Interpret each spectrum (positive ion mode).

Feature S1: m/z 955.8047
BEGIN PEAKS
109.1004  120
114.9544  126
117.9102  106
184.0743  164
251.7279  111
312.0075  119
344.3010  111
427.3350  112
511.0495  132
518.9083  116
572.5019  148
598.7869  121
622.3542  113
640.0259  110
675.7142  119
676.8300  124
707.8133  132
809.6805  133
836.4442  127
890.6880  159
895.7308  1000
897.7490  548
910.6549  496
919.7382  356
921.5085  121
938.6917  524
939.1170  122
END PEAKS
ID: Tentative composition C59H107N2O7+. Another ion of the same compound would help confirm this. Retention time: 1514 s.

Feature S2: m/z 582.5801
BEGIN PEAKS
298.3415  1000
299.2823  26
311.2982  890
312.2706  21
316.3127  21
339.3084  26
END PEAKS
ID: The ion is C37H76NO3+. A better scan would help confirm this. Retention time: 1489 s.

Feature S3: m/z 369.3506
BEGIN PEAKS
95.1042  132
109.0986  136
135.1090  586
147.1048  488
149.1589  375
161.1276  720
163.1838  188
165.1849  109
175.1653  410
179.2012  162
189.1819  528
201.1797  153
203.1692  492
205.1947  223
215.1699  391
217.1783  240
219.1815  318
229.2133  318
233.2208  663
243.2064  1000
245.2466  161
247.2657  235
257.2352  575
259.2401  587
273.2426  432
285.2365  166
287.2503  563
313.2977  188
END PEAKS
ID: Tentative composition C27H45+. A better scan would help confirm this. Some main peaks are unassigned, so the spectrum may be mixed. Retention time: 1512 s.

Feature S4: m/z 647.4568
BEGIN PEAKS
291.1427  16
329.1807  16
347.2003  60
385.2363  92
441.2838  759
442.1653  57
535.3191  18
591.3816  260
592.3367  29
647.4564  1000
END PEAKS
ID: The ion is C42H64O3P+. A better scan would help confirm this. Some main peaks are unassigned, so the spectrum may be mixed. Retention time: 1468 s.

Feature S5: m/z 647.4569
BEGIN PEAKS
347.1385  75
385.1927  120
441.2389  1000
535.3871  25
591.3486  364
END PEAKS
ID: The ion is C42H64O3P+. A better scan would help confirm this. Retention time: 1489 s.

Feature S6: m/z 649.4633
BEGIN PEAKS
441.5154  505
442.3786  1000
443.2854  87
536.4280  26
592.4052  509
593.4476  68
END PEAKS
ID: Tentative composition C42H64O3P+. What was isolated is the M+2 isotope of that ion. Retention time: 1474 s.

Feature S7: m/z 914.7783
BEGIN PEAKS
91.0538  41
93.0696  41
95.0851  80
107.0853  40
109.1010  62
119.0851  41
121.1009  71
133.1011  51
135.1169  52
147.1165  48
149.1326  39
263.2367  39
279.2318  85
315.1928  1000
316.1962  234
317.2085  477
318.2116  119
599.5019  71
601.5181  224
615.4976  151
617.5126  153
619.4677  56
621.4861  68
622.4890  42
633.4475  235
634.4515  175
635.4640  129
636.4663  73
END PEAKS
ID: Tentative composition C57H104NO7+. Retention time: 1512 s.

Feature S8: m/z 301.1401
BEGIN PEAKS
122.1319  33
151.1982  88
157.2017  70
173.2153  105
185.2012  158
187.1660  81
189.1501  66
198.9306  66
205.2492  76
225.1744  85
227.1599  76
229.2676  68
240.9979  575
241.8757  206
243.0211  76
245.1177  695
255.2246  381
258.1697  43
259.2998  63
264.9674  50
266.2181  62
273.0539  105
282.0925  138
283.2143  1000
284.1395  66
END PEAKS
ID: Tentative composition C16H22NaO4+. Retention time: 1510 s.

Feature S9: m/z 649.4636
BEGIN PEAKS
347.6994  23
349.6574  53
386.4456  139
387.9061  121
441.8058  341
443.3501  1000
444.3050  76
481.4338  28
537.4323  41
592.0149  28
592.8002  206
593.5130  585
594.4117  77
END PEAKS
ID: Tentative composition C42H64O3P+. What was isolated is the M+2 isotope of that ion. Retention time: 1468 s.

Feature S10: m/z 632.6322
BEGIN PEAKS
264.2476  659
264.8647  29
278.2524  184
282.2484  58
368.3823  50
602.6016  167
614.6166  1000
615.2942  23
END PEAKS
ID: Tentative composition C42H82NO2+. A better scan would help confirm this. Retention time: 1501 s.

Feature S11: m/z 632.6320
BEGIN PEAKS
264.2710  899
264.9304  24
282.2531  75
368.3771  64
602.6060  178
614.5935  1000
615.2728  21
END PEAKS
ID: Likely inorganic or metal-containing ion. A better scan would help confirm this. Confidence 0.78. Retention time: 1510 s.

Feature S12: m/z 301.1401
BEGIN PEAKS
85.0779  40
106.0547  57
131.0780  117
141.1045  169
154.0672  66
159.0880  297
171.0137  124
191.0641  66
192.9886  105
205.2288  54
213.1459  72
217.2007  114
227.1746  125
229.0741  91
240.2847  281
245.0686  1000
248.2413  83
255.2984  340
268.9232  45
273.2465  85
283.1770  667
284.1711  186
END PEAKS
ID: Tentative composition C16H22NaO4+. A better scan would help confirm this. Retention time: 1488 s.

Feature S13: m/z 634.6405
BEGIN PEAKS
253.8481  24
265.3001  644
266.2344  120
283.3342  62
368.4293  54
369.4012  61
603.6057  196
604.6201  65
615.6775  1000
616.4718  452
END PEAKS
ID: Tentative composition C42H82NO2+. What was isolated is the M+2 isotope of that ion. Retention time: 1508 s.

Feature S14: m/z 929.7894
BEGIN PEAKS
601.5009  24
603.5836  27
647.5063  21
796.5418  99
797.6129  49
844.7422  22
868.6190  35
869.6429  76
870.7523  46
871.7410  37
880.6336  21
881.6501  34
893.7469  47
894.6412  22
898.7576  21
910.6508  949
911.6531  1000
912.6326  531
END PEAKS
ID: Tentative composition C57H105N2O7+. Another ion of the same compound would help confirm this. Retention time: 1514 s.

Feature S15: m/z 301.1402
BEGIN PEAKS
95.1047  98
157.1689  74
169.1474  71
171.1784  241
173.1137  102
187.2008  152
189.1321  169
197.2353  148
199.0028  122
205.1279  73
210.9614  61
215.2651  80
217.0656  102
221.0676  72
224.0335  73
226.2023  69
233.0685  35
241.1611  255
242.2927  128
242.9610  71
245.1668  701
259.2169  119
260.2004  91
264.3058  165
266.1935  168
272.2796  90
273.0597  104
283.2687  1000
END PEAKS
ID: Tentative composition C16H22NaO4+. A better scan would help confirm this. Retention time: 1468 s.

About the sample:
Source: Homo sapiens
Preparation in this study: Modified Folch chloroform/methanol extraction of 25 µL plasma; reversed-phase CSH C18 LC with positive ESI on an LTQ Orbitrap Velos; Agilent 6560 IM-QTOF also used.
Material: plasma
Method: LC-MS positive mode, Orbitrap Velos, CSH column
Extract: modified Folch chloroform/methanol
Data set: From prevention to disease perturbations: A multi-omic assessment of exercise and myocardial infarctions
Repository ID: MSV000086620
